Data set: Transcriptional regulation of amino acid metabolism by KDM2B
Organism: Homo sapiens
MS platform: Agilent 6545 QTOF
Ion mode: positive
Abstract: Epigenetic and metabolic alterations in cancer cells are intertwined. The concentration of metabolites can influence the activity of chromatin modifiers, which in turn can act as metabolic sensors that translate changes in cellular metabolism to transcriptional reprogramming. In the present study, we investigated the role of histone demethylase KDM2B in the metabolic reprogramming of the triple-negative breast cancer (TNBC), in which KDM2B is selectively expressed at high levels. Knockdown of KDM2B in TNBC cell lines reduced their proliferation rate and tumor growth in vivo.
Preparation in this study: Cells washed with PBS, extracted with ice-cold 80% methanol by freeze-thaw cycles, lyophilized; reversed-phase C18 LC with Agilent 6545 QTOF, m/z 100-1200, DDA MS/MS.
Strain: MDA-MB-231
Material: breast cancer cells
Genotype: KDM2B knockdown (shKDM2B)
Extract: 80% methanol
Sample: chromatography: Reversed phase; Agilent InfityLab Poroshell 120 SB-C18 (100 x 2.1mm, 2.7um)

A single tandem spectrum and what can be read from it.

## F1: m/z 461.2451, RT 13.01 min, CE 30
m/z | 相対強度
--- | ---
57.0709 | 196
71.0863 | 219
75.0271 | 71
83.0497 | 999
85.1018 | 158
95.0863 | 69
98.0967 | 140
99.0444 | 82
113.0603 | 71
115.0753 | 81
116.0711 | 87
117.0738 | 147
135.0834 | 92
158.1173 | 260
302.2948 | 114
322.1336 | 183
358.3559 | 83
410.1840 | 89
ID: By mass alone: 116.0711 C5H10NO2+, 113.0603 C6H9O2+, 99.0444 C5H7O2+, 98.0967 C6H12N+, 95.0863 C7H11+, 85.1018 C6H13+, 83.0497 C5H7O+, 71.0863 C5H11+.
